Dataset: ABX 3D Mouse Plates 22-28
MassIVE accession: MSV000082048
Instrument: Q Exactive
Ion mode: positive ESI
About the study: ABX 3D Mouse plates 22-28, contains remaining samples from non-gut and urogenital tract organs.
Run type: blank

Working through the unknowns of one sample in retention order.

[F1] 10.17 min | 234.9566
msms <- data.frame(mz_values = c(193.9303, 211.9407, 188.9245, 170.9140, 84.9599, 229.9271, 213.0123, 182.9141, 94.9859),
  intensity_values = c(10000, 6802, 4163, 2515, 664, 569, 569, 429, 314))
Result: Reads as inorganic or metal-containing ion. Confidence 0.80.

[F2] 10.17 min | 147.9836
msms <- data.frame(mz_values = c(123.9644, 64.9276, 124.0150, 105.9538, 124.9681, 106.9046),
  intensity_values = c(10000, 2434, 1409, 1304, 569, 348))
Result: Reads as inorganic or metal-containing ion. Confidence 0.80.

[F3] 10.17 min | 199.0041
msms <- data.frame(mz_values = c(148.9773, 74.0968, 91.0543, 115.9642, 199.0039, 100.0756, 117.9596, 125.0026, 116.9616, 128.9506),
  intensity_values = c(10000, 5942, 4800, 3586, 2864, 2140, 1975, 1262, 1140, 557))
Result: Reads as inorganic or metal-containing ion. Confidence 0.80.

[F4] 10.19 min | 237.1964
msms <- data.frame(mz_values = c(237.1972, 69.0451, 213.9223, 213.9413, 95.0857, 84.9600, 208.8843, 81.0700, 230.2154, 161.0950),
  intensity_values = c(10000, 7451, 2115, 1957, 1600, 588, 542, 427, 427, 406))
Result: Best ion formula, uncertain: C14H25N2O+. This spectrum alone may not be enough to confirm it. Confidence 0.82.
Fragment ions: m/z 237.1972 C14H25N2O+ (precursor) | m/z 95.0857 C7H11+ | m/z 81.0700 C6H9+ | m/z 69.0451 C3H5N2+

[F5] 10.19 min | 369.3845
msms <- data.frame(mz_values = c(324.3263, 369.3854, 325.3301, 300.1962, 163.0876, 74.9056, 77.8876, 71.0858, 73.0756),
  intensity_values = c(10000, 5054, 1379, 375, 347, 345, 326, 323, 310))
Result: Tentatively Stearamidopropyl dimethylamine, CCCCCCCCCCCCCCCCCC(=O)NCCCN(C)C or a related isomer (C23H48N2O, [M+H]+). Likely class: Fatty Acyls. Confidence 0.52.
Ranked candidates for C23H48N2O [M+H]+: Stearamidopropyl dimethylamine, CCCCCCCCCCCCCCCCCC(=O)NCCCN(C)C, p=0.45 | N-[3-(dimethylamino)propyl]-16-methylheptadecanamide, CC(C)CCCCCCCCCCCCCCC(=O)NCCCN(C)C, p=0.03 | something else, p=0.52
Fragment ions: m/z 369.3854 C23H49N2O+ (precursor) | m/z 324.3263 C21H42NO+

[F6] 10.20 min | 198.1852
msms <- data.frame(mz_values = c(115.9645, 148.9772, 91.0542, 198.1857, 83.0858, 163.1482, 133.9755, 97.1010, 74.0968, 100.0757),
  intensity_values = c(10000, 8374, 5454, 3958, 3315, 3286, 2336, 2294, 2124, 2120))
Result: Ion C12H24NO+, likely [M+H]+ of C12H23NO; structure open. Confidence 0.79.
Fragment ions: m/z 198.1857 C12H24NO+ (precursor) | m/z 163.1482 C12H19+ | m/z 100.0757 C5H10NO+ | m/z 97.1010 C7H13+ | m/z 91.0542 C7H7+ | m/z 83.0858 C6H11+ | m/z 74.0968 C4H12N+

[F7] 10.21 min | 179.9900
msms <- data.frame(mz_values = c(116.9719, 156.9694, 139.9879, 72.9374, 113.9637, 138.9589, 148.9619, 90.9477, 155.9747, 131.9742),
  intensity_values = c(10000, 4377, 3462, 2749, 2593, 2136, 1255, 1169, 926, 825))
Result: Reads as inorganic or metal-containing ion. Confidence 0.80.

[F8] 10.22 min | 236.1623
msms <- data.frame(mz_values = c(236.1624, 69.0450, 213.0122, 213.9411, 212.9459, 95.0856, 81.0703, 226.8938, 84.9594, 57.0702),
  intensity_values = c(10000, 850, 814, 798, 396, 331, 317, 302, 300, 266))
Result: By mass alone: 95.0856 C7H11+, 81.0703 C6H9+, 57.0702 C4H9+.

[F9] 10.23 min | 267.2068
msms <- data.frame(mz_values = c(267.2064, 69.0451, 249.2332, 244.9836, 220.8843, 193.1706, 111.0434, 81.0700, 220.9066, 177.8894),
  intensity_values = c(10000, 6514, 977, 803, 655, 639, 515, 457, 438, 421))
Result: Ion C15H27N2O2+, likely [M+H]+ of C15H26N2O2; structure open. Confidence 0.79.
Ranked candidates for C15H26N2O2 [M+H]+: 12-imidazol-1-yldodecanoic acid, O=C(O)CCCCCCCCCCCn1ccnc1, p=0.13 | methyl 11-imidazol-1-ylundecanoate, COC(=O)CCCCCCCCCCn1ccnc1, p=0.05 | something else, p=0.82
Fragment ions: m/z 267.2064 C15H27N2O2+ (precursor) | m/z 193.1706 C12H21N2+ | m/z 111.0434 C6H7O2+ | m/z 81.0700 C6H9+ | m/z 69.0451 C3H5N2+

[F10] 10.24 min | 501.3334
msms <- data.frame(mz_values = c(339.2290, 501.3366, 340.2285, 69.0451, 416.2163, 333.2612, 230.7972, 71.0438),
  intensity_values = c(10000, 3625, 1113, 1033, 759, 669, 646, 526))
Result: Ranked ion formulas (unconfirmed): C29H45N2O5+ (62% of fragment height). By mass alone: 69.0451 C3H5N2+.

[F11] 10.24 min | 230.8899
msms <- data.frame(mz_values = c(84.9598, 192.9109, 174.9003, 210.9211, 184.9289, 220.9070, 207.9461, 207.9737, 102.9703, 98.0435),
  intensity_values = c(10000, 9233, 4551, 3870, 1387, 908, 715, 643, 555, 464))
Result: Reads as inorganic or metal-containing ion. Confidence 0.80.

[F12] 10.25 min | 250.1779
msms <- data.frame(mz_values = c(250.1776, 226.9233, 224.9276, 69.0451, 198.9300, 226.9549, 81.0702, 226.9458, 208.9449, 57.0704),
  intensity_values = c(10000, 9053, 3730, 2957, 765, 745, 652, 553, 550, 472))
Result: Reads as inorganic or metal-containing ion. Confidence 0.80.

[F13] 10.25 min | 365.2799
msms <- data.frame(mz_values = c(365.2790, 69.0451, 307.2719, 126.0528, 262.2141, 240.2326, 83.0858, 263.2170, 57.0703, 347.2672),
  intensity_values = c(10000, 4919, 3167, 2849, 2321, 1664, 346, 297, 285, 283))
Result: By mass alone: 83.0858 C6H11+, 69.0451 C3H5N2+, 57.0703 C4H9+.

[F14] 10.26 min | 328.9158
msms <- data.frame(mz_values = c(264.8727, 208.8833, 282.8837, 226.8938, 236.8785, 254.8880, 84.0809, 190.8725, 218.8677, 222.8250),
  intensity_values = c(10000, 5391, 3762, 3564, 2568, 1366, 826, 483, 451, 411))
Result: Reads as inorganic or metal-containing ion. Confidence 0.80.

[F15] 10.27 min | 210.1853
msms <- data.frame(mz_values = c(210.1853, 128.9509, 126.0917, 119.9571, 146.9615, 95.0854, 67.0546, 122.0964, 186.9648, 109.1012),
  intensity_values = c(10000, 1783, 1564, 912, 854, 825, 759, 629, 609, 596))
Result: The ion is C13H24NO+. A better scan would help confirm this. Confidence 0.94.
Ranked candidates for C13H23NO [M+H]+: N-prop-2-ynyldecanamide, C#CCNC(=O)CCCCCCCCC, p=0.08 | SW-B, CCCCC(C)C=C(C)C=C(C)C(N)=O, p=0.04 | something else, p=0.88
Fragment ions: m/z 210.1853 C13H24NO+ (precursor) | m/z 126.0917 C7H12NO+ | m/z 122.0964 C8H12N+ | m/z 109.1012 C8H13+ | m/z 95.0854 C7H11+ | m/z 67.0546 C5H7+

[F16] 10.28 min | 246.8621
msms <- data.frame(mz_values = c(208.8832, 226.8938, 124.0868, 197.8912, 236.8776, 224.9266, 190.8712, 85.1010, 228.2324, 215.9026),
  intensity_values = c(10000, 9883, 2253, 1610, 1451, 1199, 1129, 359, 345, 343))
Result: Reads as inorganic or metal-containing ion. Confidence 0.80.

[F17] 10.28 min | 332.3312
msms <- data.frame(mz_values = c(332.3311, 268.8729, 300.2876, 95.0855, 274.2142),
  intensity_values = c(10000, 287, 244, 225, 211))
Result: The ion is C23H42N+. A better scan would help confirm this.

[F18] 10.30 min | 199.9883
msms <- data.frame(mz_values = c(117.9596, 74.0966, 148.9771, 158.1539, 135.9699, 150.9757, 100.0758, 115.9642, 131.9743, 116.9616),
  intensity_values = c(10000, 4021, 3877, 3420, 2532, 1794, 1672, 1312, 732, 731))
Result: Reads as inorganic or metal-containing ion. Confidence 0.80.

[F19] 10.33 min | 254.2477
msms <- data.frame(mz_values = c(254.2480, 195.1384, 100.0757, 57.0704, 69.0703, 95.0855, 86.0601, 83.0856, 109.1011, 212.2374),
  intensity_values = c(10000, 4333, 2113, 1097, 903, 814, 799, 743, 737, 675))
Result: Ion C16H32NO+, likely [M+H]+ of C16H31NO; structure open. Confidence 0.73.
Fragment ions: m/z 254.2480 C16H32NO+ (precursor) | m/z 212.2374 C14H30N+ | m/z 109.1011 C8H13+ | m/z 100.0757 C5H10NO+ | m/z 95.0855 C7H11+ | m/z 86.0601 C4H8NO+ | m/z 83.0856 C6H11+ | m/z 69.0703 C5H9+ | m/z 57.0704 C4H9+

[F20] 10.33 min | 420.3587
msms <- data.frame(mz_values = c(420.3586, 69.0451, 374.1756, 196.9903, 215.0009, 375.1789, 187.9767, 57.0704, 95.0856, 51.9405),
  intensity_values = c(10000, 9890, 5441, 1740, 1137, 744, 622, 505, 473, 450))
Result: By mass alone: 69.0451 C3H5N2+, 57.0704 C4H9+.

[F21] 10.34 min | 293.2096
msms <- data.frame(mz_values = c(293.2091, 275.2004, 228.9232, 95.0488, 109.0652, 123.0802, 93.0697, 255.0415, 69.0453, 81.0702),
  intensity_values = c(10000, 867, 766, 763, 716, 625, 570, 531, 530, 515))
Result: Best ion formula, uncertain: C16H30NaO3+. Another ion of the same compound would help confirm this. Confidence 0.60.
Fragment ions: m/z 293.2091 C16H30NaO3+ (precursor) | m/z 123.0802 C8H11O+ | m/z 109.0652 C7H9O+ | m/z 95.0488 C6H7O+ | m/z 93.0697 C7H9+ | m/z 81.0702 C6H9+

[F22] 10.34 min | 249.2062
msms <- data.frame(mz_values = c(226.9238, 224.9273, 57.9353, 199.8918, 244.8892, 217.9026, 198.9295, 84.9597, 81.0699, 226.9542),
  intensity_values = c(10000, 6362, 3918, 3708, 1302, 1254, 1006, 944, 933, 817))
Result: No confident match or formula.

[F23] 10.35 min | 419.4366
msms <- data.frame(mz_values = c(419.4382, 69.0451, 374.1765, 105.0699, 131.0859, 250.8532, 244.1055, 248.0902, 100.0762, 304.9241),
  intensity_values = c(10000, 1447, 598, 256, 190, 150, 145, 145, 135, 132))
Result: Best ion formula, uncertain: C28H55N2+. Likely class: Azoles. Confidence 0.68.
Ranked candidates for C28H54N2 [M+H]+: 1-[(3S)-2-methyl-3-pentylnonadecan-2-yl]imidazole, CCCCCCCCCCCCCCCCC(CCCCC)C(C)(C)n1ccnc1, p=0.20 | 1-(3-methyl-4-nonylpentadecan-3-yl)imidazole, CCCCCCCCCCCC(CCCCCCCCC)C(C)(CC)n1ccnc1, p=0.07 | 1-[(3S)-2-methyl-3-propan-2-ylhenicosan-2-yl]imidazole, CCCCCCCCCCCCCCCCCCC(C(C)C)C(C)(C)n1ccnc1, p=0.04 | 1-(4-ethyl-3-methyldocosan-3-yl)imidazole, CCCCCCCCCCCCCCCCCCC(CC)C(C)(CC)n1ccnc1, p=0.03 | something else, p=0.66
Fragment ions: m/z 419.4382 C28H55N2+ (precursor) | m/z 131.0859 C10H11+ | m/z 105.0699 C8H9+ | m/z 69.0451 C3H5N2+

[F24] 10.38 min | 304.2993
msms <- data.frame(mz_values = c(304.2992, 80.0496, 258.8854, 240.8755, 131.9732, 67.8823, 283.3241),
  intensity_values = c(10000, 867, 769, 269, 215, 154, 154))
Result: The ion is C21H38N+.

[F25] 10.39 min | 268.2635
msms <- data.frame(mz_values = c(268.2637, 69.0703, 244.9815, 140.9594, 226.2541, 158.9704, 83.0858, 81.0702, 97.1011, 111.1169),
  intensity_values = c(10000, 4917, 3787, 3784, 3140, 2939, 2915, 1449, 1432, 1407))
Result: Best ion formula, uncertain: C17H34NO+. Confidence 0.50.
Ranked candidates for C17H33NO [M+H]+: N-[(E)-pentadec-2-enyl]acetamide, CCCCCCCCCCCCC=CCNC(C)=O, p=0.12 | something else, p=0.88
Fragment ions: m/z 268.2637 C17H34NO+ (precursor) | m/z 226.2541 C15H32N+ | m/z 111.1169 C8H15+ | m/z 97.1011 C7H13+ | m/z 83.0858 C6H11+ | m/z 81.0702 C6H9+ | m/z 69.0703 C5H9+

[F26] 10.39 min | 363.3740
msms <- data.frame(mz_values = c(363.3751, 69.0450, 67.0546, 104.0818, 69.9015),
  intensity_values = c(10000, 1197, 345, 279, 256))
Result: Best ion formula, uncertain: C24H47N2+. Likely class: Azoles. Confidence 0.68.
Ranked candidates for C24H46N2 [M+H]+: 1-[(3S)-3-hexyl-2-methyltetradecan-2-yl]imidazole, CCCCCCCCCCCC(CCCCCC)C(C)(C)n1ccnc1, p=0.27 | something else, p=0.73
Fragment ions: m/z 363.3751 C24H47N2+ (precursor) | m/z 69.0450 C3H5N2+ | m/z 67.0546 C5H7+

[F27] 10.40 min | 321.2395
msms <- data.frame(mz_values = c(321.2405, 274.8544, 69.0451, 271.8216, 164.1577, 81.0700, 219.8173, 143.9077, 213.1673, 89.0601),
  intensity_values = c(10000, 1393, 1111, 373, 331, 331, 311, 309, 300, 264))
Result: By mass alone: 89.0601 C4H9O2+, 81.0700 C6H9+, 69.0451 C3H5N2+. Often a marker: 89.0601 (polyethylene glycol unit); isomers are possible.

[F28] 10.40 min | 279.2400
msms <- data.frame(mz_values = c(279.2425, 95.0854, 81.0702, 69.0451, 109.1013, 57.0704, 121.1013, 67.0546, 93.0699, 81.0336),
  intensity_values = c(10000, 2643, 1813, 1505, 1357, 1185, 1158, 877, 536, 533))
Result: By mass alone: 69.0451 C3H5N2+, 67.0546 C5H7+, 57.0704 C4H9+.

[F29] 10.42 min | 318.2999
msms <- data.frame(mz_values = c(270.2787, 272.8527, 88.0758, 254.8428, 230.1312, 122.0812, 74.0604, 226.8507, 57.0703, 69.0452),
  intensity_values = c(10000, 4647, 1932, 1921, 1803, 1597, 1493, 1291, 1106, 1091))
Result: Best ion formula, uncertain: C18H40NO3+. Confidence 0.66.
Fragment ions: m/z 270.2787 C17H36NO+ | m/z 122.0812 C4H12NO3+ | m/z 88.0758 C4H10NO+ | m/z 74.0604 C3H8NO+ | m/z 57.0703 C4H9+

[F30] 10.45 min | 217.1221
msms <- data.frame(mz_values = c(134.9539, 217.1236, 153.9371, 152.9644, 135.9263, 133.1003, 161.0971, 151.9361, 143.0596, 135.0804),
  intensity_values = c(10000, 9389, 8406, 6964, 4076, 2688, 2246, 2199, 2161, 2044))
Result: The ion is C14H17O2+. A better scan would help confirm this.

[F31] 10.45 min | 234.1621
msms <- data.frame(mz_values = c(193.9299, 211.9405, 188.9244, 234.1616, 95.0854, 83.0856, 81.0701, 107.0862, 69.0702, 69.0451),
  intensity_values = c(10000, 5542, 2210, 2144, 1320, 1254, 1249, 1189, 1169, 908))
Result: By mass alone: 107.0862 C8H11+, 83.0856 C6H11+, 81.0701 C6H9+, 69.0702 C5H9+, 69.0451 C3H5N2+.

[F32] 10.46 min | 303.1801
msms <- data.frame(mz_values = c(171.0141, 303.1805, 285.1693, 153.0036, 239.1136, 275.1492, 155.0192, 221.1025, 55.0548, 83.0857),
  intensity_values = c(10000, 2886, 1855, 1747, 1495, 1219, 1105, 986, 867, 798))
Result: Neutral losses: H2O to 285.1693, C2H4 to 275.1492. By mass alone: 83.0857 C6H11+, 55.0548 C4H7+.

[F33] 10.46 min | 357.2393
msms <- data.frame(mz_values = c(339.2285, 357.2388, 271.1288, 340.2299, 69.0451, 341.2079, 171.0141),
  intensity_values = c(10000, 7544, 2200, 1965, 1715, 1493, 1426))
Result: Ranked ion formulas (unconfirmed): C18H33N2O5+ (51% of fragment height); C19H29N6O+ (41% of fragment height). The first would be C18H32N2O5 as [M+H]+. Assuming C18H33N2O5+: assigned ions: 341.2079 C17H29N2O5+, 339.2285 C18H31N2O4+, 271.1288 C12H19N2O5+, 69.0451 C3H5N2+. Neutral losses: H2O to 339.2285.

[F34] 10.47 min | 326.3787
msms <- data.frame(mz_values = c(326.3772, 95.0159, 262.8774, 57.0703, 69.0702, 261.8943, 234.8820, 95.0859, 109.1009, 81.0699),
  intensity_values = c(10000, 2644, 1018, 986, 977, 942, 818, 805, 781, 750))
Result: By mass alone: 109.1009 C8H13+, 95.0859 C7H11+, 81.0699 C6H9+, 69.0702 C5H9+, 57.0703 C4H9+.
